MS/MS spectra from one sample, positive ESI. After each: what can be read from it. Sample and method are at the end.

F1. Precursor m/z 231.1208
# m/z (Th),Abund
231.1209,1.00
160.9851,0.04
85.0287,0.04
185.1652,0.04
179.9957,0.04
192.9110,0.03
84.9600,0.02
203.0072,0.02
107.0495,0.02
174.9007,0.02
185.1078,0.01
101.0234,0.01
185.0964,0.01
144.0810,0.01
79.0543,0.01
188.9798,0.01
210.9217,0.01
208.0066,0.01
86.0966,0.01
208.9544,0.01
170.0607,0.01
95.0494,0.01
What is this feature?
Low-mass fragments fit 101.0234 C4H5O3+, 86.0966 C5H12N+, 79.0543 C6H7+. Often a marker: 86.0966 (leucine or isoleucine immonium); isomers are possible. No confident formula. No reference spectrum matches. Energy setting: 25.

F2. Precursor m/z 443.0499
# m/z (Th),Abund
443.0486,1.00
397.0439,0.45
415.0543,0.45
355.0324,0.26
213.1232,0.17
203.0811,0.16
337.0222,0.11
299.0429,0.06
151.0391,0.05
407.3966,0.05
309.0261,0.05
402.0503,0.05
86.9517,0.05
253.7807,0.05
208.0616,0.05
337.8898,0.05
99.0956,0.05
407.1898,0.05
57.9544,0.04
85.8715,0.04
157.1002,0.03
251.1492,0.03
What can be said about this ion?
Likely metal adduct ion. A better scan would help confirm this. (p = 0.74). Energy setting: 10.

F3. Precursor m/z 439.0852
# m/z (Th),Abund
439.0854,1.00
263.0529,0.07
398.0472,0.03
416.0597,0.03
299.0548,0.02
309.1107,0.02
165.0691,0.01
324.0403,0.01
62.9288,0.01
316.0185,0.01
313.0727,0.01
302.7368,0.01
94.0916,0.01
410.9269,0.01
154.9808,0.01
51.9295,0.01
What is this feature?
Ion formula probably C17H20NaO12+. A better scan would help confirm this. Energy setting: 10.

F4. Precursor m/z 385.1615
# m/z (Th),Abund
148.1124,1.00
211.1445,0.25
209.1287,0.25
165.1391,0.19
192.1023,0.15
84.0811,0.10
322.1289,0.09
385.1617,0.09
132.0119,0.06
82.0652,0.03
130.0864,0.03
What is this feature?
Mass differences fit C6H8O6 to 209.1287. Formula candidates: C17H25N2O8+, score 0.52. The first would be C17H24N2O8 as [M+H]+. Assuming C17H25N2O8+: peaks explained: 322.1289 C16H20NO6+, 211.1445 C11H19N2O2+, 209.1287 C11H17N2O2+, 192.1023 C11H14NO2+, 165.1391 C10H17N2+, 148.1124 C10H14N+, 84.0811 C5H10N+. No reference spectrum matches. Energy setting: 30.

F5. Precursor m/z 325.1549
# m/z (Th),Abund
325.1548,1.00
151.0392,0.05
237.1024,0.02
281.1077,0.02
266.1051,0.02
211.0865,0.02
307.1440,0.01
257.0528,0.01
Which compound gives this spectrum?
C19H21N2O3+; most likely C19H20N2O3 as [M+H]+. No structure assigned. (p = 0.85). Energy setting: 30.
Peak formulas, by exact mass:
m/z 151.0392 C8H7O3+
m/z 211.0865 C13H11N2O+
m/z 237.1024 C15H13N2O+ (loss of C4H8O2)
m/z 266.1051 C16H14N2O2+•
m/z 307.1440 C19H19N2O2+ (loss of H2O)
m/z 325.1548 precursor
Candidates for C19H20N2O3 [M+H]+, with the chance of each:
4-(3-hydroxybutyl)-1,2-diphenylpyrazolidine-3,5-dione, CC(O)CCC1C(=O)N(c2ccccc2)N(c2ccccc2)C1=O 11%
something else 89%

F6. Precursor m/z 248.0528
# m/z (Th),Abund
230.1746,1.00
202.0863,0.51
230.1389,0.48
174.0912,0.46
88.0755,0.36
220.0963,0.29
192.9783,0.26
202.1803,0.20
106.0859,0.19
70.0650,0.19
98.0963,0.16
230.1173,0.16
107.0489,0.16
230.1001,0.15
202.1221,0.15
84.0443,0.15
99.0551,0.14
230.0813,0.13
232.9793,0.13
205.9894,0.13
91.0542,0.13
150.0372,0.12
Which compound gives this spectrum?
Low-mass fragments fit 107.0489 C7H7O+, 99.0551 C4H7N2O+, 91.0542 C7H7+, 88.0755 C4H10NO+, 84.0443 C4H6NO+, 70.0650 C4H8N+. Often a marker: 70.0650 (proline immonium); isomers are possible. No confident formula. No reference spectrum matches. Energy setting: 30.

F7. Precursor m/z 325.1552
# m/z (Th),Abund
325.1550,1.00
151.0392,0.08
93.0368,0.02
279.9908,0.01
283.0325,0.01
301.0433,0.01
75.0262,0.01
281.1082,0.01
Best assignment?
Ion formula probably C19H21N2O3+. (p = 0.67). Energy setting: 20.
Peak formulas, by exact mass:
m/z 151.0392 C8H7O3+
m/z 325.1550 precursor

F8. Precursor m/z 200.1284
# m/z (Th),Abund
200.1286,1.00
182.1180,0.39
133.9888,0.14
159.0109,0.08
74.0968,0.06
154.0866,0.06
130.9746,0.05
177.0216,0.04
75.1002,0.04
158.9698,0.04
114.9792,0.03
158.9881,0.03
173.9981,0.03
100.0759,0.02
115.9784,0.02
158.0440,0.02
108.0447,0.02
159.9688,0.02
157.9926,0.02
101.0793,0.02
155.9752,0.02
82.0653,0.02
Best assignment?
C10H18NO3+; most likely C10H17NO3 as [M+H]+. No structure assigned. (p = 0.81). Energy setting: 20.
Peak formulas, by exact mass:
m/z 74.0968 C4H12N+
m/z 82.0653 C5H8N+
m/z 100.0759 C5H10NO+
m/z 108.0447 C6H6NO+ (loss of C4H12O2)
m/z 154.0866 C8H12NO2+ (loss of C2H6O)
m/z 182.1180 C10H16NO2+ (loss of H2O)
m/z 200.1286 precursor

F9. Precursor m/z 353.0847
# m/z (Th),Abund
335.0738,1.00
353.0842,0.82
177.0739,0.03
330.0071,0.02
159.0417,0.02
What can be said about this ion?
Mass differences fit H2O to 335.0738. No confident formula. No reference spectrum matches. Energy setting: 10.

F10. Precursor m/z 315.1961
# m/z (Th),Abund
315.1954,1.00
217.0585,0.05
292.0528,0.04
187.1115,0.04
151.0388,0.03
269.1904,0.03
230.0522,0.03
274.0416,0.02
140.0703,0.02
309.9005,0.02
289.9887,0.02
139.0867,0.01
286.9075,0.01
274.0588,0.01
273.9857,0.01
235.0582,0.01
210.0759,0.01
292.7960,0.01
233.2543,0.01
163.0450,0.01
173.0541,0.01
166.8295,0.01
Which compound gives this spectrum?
Composition C20H27O3+; not identified further. A better scan would help confirm this. Energy setting: 10.

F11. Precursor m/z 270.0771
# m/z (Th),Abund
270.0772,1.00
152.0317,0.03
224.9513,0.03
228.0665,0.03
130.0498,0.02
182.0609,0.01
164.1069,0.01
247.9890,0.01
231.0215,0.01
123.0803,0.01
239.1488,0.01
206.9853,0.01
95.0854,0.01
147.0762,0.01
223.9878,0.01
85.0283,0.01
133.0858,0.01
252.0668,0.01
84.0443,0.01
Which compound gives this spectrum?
Mass differences fit H2O to 252.0668, C2H2O to 228.0665. Low-mass fragments fit 147.0762 C5H11N2O3+, 133.0858 C6H13O3+, 130.0498 C5H8NO3+, 85.0283 C4H5O2+, 84.0443 C4H6NO+. Often a marker: 133.0858 (polyethylene glycol unit), 84.0443 (glutamate or glutamine fragment); isomers are possible. No confident formula. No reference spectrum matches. Energy setting: 20.

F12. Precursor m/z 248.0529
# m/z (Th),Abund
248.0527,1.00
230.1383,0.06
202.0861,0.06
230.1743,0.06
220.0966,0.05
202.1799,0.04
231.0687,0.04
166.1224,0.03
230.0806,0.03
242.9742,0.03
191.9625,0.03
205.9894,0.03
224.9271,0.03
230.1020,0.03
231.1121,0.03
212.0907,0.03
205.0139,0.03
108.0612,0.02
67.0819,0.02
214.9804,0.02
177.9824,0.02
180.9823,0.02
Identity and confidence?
No confident formula. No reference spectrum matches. Energy setting: 15.

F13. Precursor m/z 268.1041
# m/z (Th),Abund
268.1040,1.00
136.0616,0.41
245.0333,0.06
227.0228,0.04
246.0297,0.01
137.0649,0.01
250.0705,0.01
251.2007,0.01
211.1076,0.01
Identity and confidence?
[M+H]+ of C10H13N5O4, probably Adenosine, Nc1ncnc2c1ncn2C1OC(CO)C(O)C1O. (p = 0.78). Energy setting: 10.
Peak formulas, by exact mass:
m/z 136.0616 C5H6N5+ protonated adenine
m/z 268.1040 precursor
Candidates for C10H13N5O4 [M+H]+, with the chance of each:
Adenosine, Nc1ncnc2c1ncn2C1OC(CO)C(O)C1O 78%
something else 22%

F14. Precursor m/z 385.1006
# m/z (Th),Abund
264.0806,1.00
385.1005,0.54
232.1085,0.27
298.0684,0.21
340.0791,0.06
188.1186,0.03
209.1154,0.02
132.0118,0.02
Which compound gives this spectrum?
C15H21N4O4S2+; most likely C15H20N4O4S2 as [M+H]+. No structure assigned. A better scan would help confirm this. (p = 0.89). Energy setting: 25.
Peak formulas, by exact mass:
m/z 232.1085 C12H14N3O2+
m/z 264.0806 C12H14N3O2S+
m/z 298.0684 C12H16N3O2S2+ (loss of C3H5NO2)
m/z 340.0791 C14H18N3O3S2+ (loss of CH3NO)
m/z 385.1005 precursor

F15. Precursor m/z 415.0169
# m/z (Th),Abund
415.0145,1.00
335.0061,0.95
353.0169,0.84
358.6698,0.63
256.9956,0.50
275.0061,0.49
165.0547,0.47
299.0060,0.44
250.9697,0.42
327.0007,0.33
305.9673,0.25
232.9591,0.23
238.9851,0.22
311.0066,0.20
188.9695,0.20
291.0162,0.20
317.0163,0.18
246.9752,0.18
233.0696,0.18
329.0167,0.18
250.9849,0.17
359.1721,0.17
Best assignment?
Mass differences fit C3H2O3 to 329.0167, C6H8O6 to 238.9851. No confident formula. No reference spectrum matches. Energy setting: 20.

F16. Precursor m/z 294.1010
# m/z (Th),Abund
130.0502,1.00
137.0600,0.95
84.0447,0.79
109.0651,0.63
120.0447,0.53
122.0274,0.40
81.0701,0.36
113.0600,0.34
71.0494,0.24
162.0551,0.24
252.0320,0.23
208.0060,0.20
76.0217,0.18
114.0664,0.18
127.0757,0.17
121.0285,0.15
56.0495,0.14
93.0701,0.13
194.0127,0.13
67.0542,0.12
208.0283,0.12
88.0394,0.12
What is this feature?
Ion formula probably C11H20NO6S+. (p = 0.57). Energy setting: 40.
Peak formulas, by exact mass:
m/z 56.0495 C3H6N+
m/z 67.0542 C5H7+
m/z 71.0494 C4H7O+
m/z 76.0217 C2H6NS+
m/z 81.0701 C6H9+
m/z 84.0447 C4H6NO+
m/z 88.0394 C3H6NO2+
m/z 93.0701 C7H9+
m/z 109.0651 C7H9O+
m/z 113.0600 C6H9O2+
m/z 120.0447 C7H6NO+
m/z 121.0285 C7H5O2+
m/z 122.0274 C3H8NO2S+
m/z 127.0757 C7H11O2+
m/z 130.0502 C5H8NO3+
m/z 137.0600 C8H9O2+
m/z 162.0551 C9H8NO2+
m/z 194.0127 C5H8NO5S+
m/z 208.0283 C6H10NO5S+ (loss of C5H10O)

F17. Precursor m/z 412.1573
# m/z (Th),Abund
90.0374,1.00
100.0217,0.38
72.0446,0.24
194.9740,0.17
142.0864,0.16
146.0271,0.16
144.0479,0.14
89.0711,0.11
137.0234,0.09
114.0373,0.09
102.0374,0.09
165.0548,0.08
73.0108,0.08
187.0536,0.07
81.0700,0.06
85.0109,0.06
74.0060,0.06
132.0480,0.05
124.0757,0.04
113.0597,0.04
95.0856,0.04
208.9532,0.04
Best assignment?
Low-mass fragments fit 142.0864 C7H12NO2+, 89.0711 C3H9N2O+, 81.0700 C6H9+, 72.0446 C3H6NO+. Formula candidates: C15H30N3O6S2+, score 0.09. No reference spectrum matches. Energy setting: 60.

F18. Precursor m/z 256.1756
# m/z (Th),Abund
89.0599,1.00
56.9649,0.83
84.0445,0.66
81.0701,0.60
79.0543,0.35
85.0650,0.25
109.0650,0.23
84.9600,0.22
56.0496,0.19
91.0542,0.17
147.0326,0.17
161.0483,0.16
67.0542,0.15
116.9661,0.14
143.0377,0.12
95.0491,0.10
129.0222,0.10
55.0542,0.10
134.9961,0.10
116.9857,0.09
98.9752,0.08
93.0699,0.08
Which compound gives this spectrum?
Composition C10H26NO6+; not identified further. A better scan would help confirm this. (p = 0.98). Energy setting: 60.
Peak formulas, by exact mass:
m/z 55.0542 C4H7+
m/z 67.0542 C5H7+
m/z 79.0543 C6H7+
m/z 81.0701 C6H9+
m/z 85.0650 C5H9O+
m/z 89.0599 C4H9O2+
m/z 91.0542 C7H7+
m/z 93.0699 C7H9+
m/z 95.0491 C6H7O+
m/z 109.0650 C7H9O+

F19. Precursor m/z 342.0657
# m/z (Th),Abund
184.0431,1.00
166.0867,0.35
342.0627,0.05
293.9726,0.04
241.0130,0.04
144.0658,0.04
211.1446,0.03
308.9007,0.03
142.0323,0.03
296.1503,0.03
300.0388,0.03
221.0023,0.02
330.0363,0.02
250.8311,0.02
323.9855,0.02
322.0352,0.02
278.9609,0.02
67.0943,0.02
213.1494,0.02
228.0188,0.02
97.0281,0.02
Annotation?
Ion formula probably C14H16NO7S+. (p = 0.82). Energy setting: 20.
Peak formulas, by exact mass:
m/z 166.0867 C9H12NO2+
m/z 184.0431 C8H10NO2S+
m/z 342.0627 precursor

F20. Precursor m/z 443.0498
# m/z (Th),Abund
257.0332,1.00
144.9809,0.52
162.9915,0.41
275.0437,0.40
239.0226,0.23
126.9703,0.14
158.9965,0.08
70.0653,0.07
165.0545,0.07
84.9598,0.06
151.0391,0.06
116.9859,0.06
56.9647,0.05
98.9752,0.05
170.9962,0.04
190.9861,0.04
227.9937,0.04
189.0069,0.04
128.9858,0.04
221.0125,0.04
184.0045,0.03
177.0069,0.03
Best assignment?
Likely metal adduct ion. (p = 0.76). Energy setting: 50.

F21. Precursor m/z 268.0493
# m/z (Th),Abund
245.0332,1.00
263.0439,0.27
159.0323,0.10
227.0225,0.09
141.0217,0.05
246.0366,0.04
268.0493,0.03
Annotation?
Likely metal adduct ion. (p = 0.76). Energy setting: 20.

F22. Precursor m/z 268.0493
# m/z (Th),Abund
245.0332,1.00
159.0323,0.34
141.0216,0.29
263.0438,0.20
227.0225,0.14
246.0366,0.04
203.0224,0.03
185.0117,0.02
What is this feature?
Likely metal adduct ion. (p = 0.76). Energy setting: 25.

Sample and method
Species named by the depositors: Homo sapiens
Project: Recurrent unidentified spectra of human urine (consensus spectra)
